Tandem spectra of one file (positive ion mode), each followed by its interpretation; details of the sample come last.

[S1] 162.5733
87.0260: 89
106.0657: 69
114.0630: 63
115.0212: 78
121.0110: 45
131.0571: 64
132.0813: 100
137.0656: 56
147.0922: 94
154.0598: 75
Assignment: No confident match or formula. Retention 123 s.

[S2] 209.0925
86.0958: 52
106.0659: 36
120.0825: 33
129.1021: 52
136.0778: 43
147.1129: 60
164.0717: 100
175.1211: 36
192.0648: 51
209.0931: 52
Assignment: Composition C10H13N2O3+; not identified further. Retention 117 s.

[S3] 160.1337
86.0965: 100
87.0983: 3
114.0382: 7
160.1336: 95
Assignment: Composition C8H18NO2+; not identified further. This scan alone may not settle the call. Retention 130 s.
Peak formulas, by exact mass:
- 86.0965 C5H12N+ (loss of C3H6O2)
- 160.1336 precursor

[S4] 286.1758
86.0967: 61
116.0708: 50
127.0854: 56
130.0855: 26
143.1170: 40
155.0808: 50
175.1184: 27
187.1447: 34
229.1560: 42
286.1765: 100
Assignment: Likely formula C13H23N3O4 ([M+H]+, ion C13H24N3O4+). This scan alone may not settle the call. Retention 120 s.
Peak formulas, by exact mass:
- 86.0967 C5H12N+
- 116.0708 C5H10NO2+ (loss of C8H14N2O2)
- 127.0854 C6H11N2O+ (loss of C7H13NO3)
- 130.0855 C6H12NO2+ (loss of C7H12N2O2)
- 143.1170 C7H15N2O+ (loss of C6H9NO3)
- 155.0808 C7H11N2O2+ (loss of C6H13NO2)
- 187.1447 C9H19N2O2+ (loss of C4H5NO2)
- 229.1560 C11H21N2O3+ (loss of C2H3NO)
- 286.1765 precursor

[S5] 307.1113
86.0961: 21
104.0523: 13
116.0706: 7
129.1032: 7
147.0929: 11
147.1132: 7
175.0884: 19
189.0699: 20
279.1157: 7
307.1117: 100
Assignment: Losses from the precursor: CO to 279.1157. Candidate ion formulas, none certain: C15H19N2O3S+, score 0.85. The first would be C15H18N2O3S as [M+H]+. Assuming C15H19N2O3S+: fragments: 279.1157 C14H19N2O2S+, 189.0699 C7H13N2O2S+, 175.0884 C10H11N2O+, 147.0929 C9H11N2+, 129.1032 C6H13N2O+, 116.0706 C5H10NO2+, 104.0523 C4H10NS+, 86.0961 C5H12N+. Retention 118 s.

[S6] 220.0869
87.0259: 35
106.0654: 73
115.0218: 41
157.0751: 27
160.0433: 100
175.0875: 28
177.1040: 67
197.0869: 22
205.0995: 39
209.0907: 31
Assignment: No confident match or formula. Retention 134 s.

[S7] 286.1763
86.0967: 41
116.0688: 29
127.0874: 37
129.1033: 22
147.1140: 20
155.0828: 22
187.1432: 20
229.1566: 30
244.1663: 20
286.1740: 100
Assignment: Likely formula C13H23N3O4 ([M+H]+, ion C13H24N3O4+). Retention 118 s.
Chance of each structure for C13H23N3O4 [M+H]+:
- 0.06 CC(C)CC(N)C(=O)NCC(=O)N1CCCC1C(=O)O
- 0.04 Gly-Leu-Pro, CC(C)CC(NC(=O)CN)C(=O)N1CCCC1C(=O)O
- 0.90 other
Peak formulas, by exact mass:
- 86.0967 C5H12N+
- 127.0874 C6H11N2O+ (loss of C7H13NO3)
- 129.1033 C6H13N2O+ (loss of C7H11NO3)
- 147.1140 C6H15N2O2+ (loss of C7H9NO2)
- 155.0828 C7H11N2O2+ (loss of C6H13NO2)
- 187.1432 C9H19N2O2+ (loss of C4H5NO2)
- 229.1566 C11H21N2O3+ (loss of C2H3NO)
- 244.1663 C11H22N3O3+ (loss of C2H2O)
- 286.1740 precursor

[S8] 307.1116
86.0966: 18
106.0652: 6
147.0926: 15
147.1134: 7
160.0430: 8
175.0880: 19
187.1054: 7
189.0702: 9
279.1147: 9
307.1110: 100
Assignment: Likely formula C15H18N2O3S ([M+H]+, ion C15H19N2O3S+). This scan alone may not settle the call. Retention 126 s.
Peak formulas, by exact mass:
- 86.0966 C5H12N+
- 106.0652 C7H8N+
- 147.0926 C9H11N2+ (loss of C6H8O3S)
- 160.0430 C6H10NO2S+ (loss of C9H9NO)
- 175.0880 C10H11N2O+ (loss of C5H8O2S)
- 189.0702 C7H13N2O2S+ (loss of C8H6O)
- 279.1147 C14H19N2O2S+ (loss of CO)
- 307.1110 precursor

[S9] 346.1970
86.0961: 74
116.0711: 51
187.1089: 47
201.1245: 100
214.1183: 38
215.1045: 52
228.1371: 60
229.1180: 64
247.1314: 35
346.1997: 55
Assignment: Ion formula probably C15H28N3O6+. Retention 134 s.
Chance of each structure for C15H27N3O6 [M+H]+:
- 0.19 Leu-Asp-Val, CC(C)CC(N)C(=O)NC(CC(=O)O)C(=O)NC(C(=O)O)C(C)C
- 0.07 Ile-Asp-Val, CCC(C)C(N)C(=O)NC(CC(=O)O)C(=O)NC(C(=O)O)C(C)C
- 0.05 Asp-Ile-Val, CCC(C)C(NC(=O)C(N)CC(=O)O)C(=O)NC(C(=O)O)C(C)C
- 0.05 Asp-Leu-Val, CC(C)CC(NC(=O)C(N)CC(=O)O)C(=O)NC(C(=O)O)C(C)C
- 0.64 other
Peak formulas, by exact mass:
- 86.0961 C5H12N+
- 116.0711 C5H10NO2+
- 187.1089 C8H15N2O3+ (loss of C7H13NO3)
- 201.1245 C9H17N2O3+ (loss of C6H11NO3)
- 214.1183 C9H16N3O3+ (loss of C6H12O3)
- 215.1045 C9H15N2O4+ (loss of C6H13NO2)
- 229.1180 C10H17N2O4+ (loss of C5H11NO2)
- 346.1997 precursor

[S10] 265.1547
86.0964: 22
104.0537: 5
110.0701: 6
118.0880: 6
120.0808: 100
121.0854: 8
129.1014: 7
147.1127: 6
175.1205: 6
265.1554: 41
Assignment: [M+H]+ of C14H20N2O3; probably Phenylalanylvaline, CC(C)C(NC(=O)C(N)Cc1ccccc1)C(=O)O or a near isomer. Likely class: Carboxylic acids and derivatives. Retention 120 s.
Chance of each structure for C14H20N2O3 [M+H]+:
- 0.85 Phenylalanylvaline, CC(C)C(NC(=O)C(N)Cc1ccccc1)C(=O)O
- 0.15 other
Peak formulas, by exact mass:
- 86.0964 C5H12N+ (loss of C9H9NO3)
- 120.0808 C8H10N+ (loss of C6H11NO3)
- 129.1014 C6H13N2O+ (loss of C8H8O2)
- 147.1127 C6H15N2O2+ (loss of C8H6O)
- 265.1554 precursor

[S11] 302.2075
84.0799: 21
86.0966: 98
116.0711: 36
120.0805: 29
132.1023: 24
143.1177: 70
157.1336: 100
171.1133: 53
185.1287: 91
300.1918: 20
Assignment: Likely formula C14H27N3O4 ([M+H]+, ion C14H28N3O4+). Retention 129 s.
Chance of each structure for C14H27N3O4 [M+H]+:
- 0.06 Ala-Ile-Val, CCC(C)C(NC(=O)C(C)N)C(=O)NC(C(=O)O)C(C)C
- 0.04 Ala-Leu-Val, CC(C)CC(NC(=O)C(C)N)C(=O)NC(C(=O)O)C(C)C
- 0.90 other
Peak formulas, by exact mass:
- 84.0799 C5H10N+
- 86.0966 C5H12N+
- 116.0711 C5H10NO2+ (loss of C9H18N2O2)
- 120.0805 C8H10N+ (loss of C6H18N2O4)
- 132.1023 C6H14NO2+ (loss of C8H14N2O2)
- 143.1177 C7H15N2O+ (loss of C7H13NO3)
- 157.1336 C8H17N2O+ (loss of C6H11NO3)
- 171.1133 C8H15N2O2+ (loss of C6H13NO2)
- 185.1287 C9H17N2O2+ (loss of C5H11NO2)

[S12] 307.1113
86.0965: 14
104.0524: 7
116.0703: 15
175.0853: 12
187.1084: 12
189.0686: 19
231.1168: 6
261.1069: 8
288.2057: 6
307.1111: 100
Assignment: Likely formula C15H18N2O3S ([M+H]+, ion C15H19N2O3S+). This scan alone may not settle the call. Retention 117 s.
Peak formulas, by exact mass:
- 86.0965 C5H12N+
- 104.0524 C4H10NS+
- 116.0703 C5H10NO2+ (loss of C10H9NOS)
- 175.0853 C10H11N2O+ (loss of C5H8O2S)
- 187.1084 C8H15N2O3+ (loss of C7H4S)
- 189.0686 C7H13N2O2S+ (loss of C8H6O)
- 261.1069 C14H17N2OS+ (loss of CH2O2)
- 307.1111 precursor

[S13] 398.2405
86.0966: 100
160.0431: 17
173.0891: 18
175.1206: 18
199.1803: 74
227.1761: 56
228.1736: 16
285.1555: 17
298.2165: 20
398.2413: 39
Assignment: Ion formula probably C18H32N5O5+. Another ion of the same compound would help confirm this. Retention 130 s.
Peak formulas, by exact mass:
- 86.0966 C5H12N+
- 199.1803 C11H23N2O+ (loss of C7H9N3O4)
- 227.1761 C12H23N2O2+ (loss of C6H9N3O3)
- 228.1736 C16H22N+ (loss of C2H10N4O5)
- 285.1555 C12H21N4O4+ (loss of C6H11NO)
- 398.2413 precursor

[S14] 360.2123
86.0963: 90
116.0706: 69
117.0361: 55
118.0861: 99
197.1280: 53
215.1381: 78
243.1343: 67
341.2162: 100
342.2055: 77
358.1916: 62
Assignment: Likely formula C16H29N3O6 ([M+H]+, ion C16H30N3O6+). Retention 128 s.
Peak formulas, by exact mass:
- 86.0963 C5H12N+
- 116.0706 C5H10NO2+
- 118.0861 C5H12NO2+
- 197.1280 C10H17N2O2+ (loss of C6H13NO4)
- 215.1381 C10H19N2O3+ (loss of C6H11NO3)
- 243.1343 C11H19N2O4+ (loss of C5H11NO2)
- 342.2055 C16H28N3O5+ (loss of H2O)

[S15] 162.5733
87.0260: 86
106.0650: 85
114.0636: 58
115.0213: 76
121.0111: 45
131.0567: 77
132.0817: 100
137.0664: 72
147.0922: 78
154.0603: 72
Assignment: Unassigned. Retention 122 s.

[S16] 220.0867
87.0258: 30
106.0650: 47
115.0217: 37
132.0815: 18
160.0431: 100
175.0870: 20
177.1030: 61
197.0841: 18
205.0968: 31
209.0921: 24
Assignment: Fragments with one fitting formula: 106.0650 C7H8N+. Retention 136 s.

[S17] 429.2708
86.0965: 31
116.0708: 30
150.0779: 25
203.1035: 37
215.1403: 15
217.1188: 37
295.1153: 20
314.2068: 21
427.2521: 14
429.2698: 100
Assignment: Likely formula C20H36N4O6 ([M+H]+, ion C20H37N4O6+). This scan alone may not settle the call. Retention 134 s.
Peak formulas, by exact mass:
- 86.0965 C5H12N+
- 116.0708 C5H10NO2+
- 203.1035 C8H15N2O4+
- 215.1403 C10H19N2O3+
- 217.1188 C9H17N2O4+
- 314.2068 C15H28N3O4+ (loss of C5H9NO2)
- 429.2698 precursor

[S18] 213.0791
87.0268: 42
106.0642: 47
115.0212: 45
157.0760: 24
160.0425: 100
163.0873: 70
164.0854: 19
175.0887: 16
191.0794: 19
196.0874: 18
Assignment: No annotation. Retention 123 s.

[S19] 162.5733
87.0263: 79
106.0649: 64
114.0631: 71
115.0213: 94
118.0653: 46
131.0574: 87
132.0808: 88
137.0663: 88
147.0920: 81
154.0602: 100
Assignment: Not annotated. Retention 120 s.

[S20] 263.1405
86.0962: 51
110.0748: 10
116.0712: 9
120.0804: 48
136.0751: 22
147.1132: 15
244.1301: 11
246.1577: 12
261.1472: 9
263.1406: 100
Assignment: [M+H]+ of C11H22N2O3S; a weak lead is Leu-met, CSCCC(NC(=O)C(N)CC(C)C)C(=O)O or something close to it. Likely class: Carboxylic acids and derivatives. This scan alone may not settle the call. Retention 117 s.
Chance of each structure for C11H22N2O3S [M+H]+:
- 0.07 H-Ile-Met-OH, CCC(C)C(N)C(=O)NC(CCSC)C(=O)O
- 0.03 Leu-met, CSCCC(NC(=O)C(N)CC(C)C)C(=O)O
- 0.90 other
Peak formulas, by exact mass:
- 86.0962 C5H12N+ (loss of C6H11NO3S)
- 116.0712 C5H10NO2+ (loss of C6H13NOS)
- 120.0804 C8H10N+ (loss of C3H13NO3S)
- 136.0751 C8H10NO+ (loss of C3H13NO2S)
- 147.1132 C6H15N2O2+ (loss of C5H8OS)
- 263.1406 precursor

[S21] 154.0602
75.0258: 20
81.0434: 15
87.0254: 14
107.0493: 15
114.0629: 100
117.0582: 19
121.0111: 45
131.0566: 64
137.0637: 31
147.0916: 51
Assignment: Unassigned. Retention 124 s.

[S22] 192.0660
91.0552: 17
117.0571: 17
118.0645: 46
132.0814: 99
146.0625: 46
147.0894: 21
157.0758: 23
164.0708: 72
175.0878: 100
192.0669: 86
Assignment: Ion formula probably C10H10NO3+. Retention 115 s.
Peak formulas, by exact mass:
- 91.0552 C7H7+ (loss of C3H3NO3)
- 118.0645 C8H8N+ (loss of C2H2O3)
- 164.0708 C9H10NO2+ (loss of CO)
- 192.0669 precursor

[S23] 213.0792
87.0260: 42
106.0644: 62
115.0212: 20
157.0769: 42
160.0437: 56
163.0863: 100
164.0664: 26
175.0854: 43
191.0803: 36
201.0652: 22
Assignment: No confident match or formula. Retention 121 s.

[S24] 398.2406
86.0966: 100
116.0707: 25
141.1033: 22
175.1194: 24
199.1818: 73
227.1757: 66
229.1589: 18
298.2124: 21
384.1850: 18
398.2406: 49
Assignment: Ion formula probably C18H32N5O5+. Another ion of the same compound would help confirm this. Retention 131 s.
Peak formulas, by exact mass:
- 86.0966 C5H12N+
- 116.0707 C5H10NO2+
- 141.1033 C7H13N2O+
- 175.1194 C6H15N4O2+
- 199.1818 C11H23N2O+ (loss of C7H9N3O4)
- 227.1757 C12H23N2O2+ (loss of C6H9N3O3)
- 298.2124 C15H28N3O3+ (loss of C3H4N2O2)
- 398.2406 precursor

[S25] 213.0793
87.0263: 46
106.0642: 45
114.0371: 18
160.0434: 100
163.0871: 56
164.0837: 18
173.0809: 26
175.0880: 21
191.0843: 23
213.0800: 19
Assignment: No annotation. Retention 124 s.

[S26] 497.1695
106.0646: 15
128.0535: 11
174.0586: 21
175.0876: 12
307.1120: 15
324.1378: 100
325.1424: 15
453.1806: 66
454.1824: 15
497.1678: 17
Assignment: Likely formula C21H28N4O8S ([M+H]+, ion C21H29N4O8S+). Retention 131 s.
Chance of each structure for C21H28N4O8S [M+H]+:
- 0.15 CC1(C)SC(C(NC(=O)C(NC(=O)CCC(N)C(=O)O)c2ccccc2)C(=O)O)NC1C(=O)O (in silico)
- 0.85 other
Peak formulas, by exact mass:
- 106.0646 C7H8N+
- 128.0535 C6H10NS+
- 174.0586 C7H12NO2S+
- 175.0876 C10H11N2O+
- 453.1806 C20H29N4O6S+ (loss of CO2)
- 497.1678 precursor

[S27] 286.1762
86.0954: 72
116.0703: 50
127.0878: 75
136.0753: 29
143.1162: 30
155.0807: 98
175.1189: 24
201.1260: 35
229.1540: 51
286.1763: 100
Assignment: Ion formula probably C13H24N3O4+. Retention 119 s.
Chance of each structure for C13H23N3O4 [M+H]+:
- 0.07 Gly-Pro-Leu, CC(C)CC(NC(=O)C1CCCN1C(=O)CN)C(=O)O
- 0.06 Pro-Gly-Ile, CCC(C)C(NC(=O)CNC(=O)C1CCCN1)C(=O)O
- 0.03 CC=C(NC(=O)C(C)N)C(=O)NC(CC(C)C)C(=O)O (in silico)
- 0.84 other
Peak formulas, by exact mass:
- 86.0954 C5H12N+
- 116.0703 C5H10NO2+ (loss of C8H14N2O2)
- 127.0878 C6H11N2O+ (loss of C7H13NO3)
- 136.0753 C8H10NO+ (loss of C5H14N2O3)
- 155.0807 C7H11N2O2+ (loss of C6H13NO2)
- 229.1540 C11H21N2O3+ (loss of C2H3NO)
- 286.1763 precursor

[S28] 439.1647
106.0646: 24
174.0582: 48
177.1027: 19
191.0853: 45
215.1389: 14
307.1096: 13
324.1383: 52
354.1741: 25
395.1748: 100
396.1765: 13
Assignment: Likely formula C19H26N4O6S ([M+H]+, ion C19H27N4O6S+). Retention 135 s.
Peak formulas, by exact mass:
- 106.0646 C7H8N+
- 174.0582 C7H12NO2S+
- 177.1027 C10H13N2O+
- 215.1389 C10H19N2O3+
- 324.1383 C15H22N3O3S+ (loss of C4H5NO3)
- 395.1748 C18H27N4O4S+ (loss of CO2)

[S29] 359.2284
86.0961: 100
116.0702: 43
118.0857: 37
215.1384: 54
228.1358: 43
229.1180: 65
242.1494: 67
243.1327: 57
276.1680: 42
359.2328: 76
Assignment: Likely formula C16H30N4O5 ([M+H]+, ion C16H31N4O5+). Retention 135 s.
Peak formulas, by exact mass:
- 86.0961 C5H12N+
- 116.0702 C5H10NO2+
- 118.0857 C5H12NO2+
- 215.1384 C10H19N2O3+ (loss of C6H12N2O2)
- 229.1180 C10H17N2O4+ (loss of C6H14N2O)
- 242.1494 C11H20N3O3+ (loss of C5H11NO2)
- 243.1327 C11H19N2O4+ (loss of C5H12N2O)
- 359.2328 precursor

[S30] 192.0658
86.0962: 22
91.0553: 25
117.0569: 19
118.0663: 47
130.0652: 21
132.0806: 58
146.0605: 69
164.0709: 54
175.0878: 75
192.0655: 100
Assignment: Ion formula probably C10H10NO3+. Retention 116 s.
Peak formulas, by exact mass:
- 91.0553 C7H7+ (loss of C3H3NO3)
- 118.0663 C8H8N+ (loss of C2H2O3)
- 130.0652 C9H8N+ (loss of CH2O3)
- 146.0605 C9H8NO+ (loss of CH2O2)
- 164.0709 C9H10NO2+ (loss of CO)
- 192.0655 precursor

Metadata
Species: Mus musculus
Acquired on: maXis
Study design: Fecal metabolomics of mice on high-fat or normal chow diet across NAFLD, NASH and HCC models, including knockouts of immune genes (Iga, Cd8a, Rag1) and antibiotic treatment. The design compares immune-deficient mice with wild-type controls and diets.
Time: 11 months
Method: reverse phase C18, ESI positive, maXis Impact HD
Extract: ethanol-water (9:1)
Strain: C57Bl/6
Treatment: high-fat diet
Antibiotics: ampicillin, vancomycin, neomycin, metronidazole
Material: feces
Health: NASH, obesity, HCC, no IgA, ABX
Genotype: Iga knockout
Project: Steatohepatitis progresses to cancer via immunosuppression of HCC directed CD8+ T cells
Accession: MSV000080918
